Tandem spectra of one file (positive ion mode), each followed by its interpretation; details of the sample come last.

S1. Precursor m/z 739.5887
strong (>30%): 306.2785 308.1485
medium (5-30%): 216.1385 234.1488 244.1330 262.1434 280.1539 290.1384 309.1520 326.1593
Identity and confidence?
Formula: undetermined. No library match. Observed at 6.7 min.

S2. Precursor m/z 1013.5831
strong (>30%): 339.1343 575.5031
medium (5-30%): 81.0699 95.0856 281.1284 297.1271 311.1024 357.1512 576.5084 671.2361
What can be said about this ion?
Low-mass fragments fit 95.0856 C7H11+, 81.0699 C6H9+. Formula: undetermined. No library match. Observed at 6.7 min.

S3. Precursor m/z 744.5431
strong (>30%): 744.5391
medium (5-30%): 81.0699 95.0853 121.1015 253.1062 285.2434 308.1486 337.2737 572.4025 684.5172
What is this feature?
Ion formula probably C44H74NO8+. Observed at 6.7 min.
Peak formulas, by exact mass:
- 81.0699 C6H9+
- 95.0853 C7H11+
- 253.1062 C13H17O5+
- 285.2434 C17H33O3+
- 308.1486 C16H22NO5+
- 337.2737 C21H37O3+
- 684.5172 C42H70NO6+ (C2H4O2 lost)
- 744.5391 C44H74NO8+ (precursor)

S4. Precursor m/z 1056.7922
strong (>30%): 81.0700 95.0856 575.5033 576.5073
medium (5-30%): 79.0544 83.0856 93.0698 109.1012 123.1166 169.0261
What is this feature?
Low-mass fragments fit 123.1166 C9H15+, 109.1012 C8H13+, 95.0856 C7H11+, 93.0698 C7H9+, 83.0856 C6H11+, 81.0700 C6H9+, 79.0544 C6H7+. Formula: undetermined. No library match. Observed at 6.7 min.

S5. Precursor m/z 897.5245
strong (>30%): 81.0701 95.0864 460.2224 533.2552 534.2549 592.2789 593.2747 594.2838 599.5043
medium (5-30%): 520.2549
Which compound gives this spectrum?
Low-mass fragments fit 95.0864 C7H11+, 81.0701 C6H9+. Formula: undetermined. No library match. Observed at 6.7 min.

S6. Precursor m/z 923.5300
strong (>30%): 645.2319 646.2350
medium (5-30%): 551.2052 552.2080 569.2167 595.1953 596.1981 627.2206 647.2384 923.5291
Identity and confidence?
C55H72N4NaO7+; most likely C55H72N4O7 as [M+Na]+. No structure assigned. Likely class: Tetrapyrroles and derivatives. This ion alone may not settle the call. Observed at 6.7 min.
Peak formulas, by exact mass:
- 595.1953 C34H28N4NaO5+
- 627.2206 C35H32N4NaO6+
- 923.5291 C55H72N4NaO7+ (precursor)

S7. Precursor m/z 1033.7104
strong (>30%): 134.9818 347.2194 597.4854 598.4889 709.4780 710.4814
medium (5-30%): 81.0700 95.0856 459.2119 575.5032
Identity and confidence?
Low-mass fragments fit 95.0856 C7H11+, 81.0700 C6H9+. Formula: undetermined. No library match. Observed at 6.7 min.

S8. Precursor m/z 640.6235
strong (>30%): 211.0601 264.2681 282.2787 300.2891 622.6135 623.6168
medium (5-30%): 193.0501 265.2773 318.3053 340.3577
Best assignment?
Likely the lipid Cer 40:0;O3 (C40H81NO4, [M+H]+). Observed at 6.7 min.
Peak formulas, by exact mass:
- 264.2681 C18H34N+
- 282.2787 C18H36NO+
- 300.2891 C18H38NO2+
- 340.3577 C22H46NO+
- 622.6135 C40H80NO3+ (H2O lost)

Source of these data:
Species: Zea mays
Acquired on: Q-Exactive
Preparation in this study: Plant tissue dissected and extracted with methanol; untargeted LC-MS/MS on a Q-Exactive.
Treatment: untreated control
Extract: methanol
Material: corn plant tissue
Data set: Corn-Bacillus Interaction V
Accession: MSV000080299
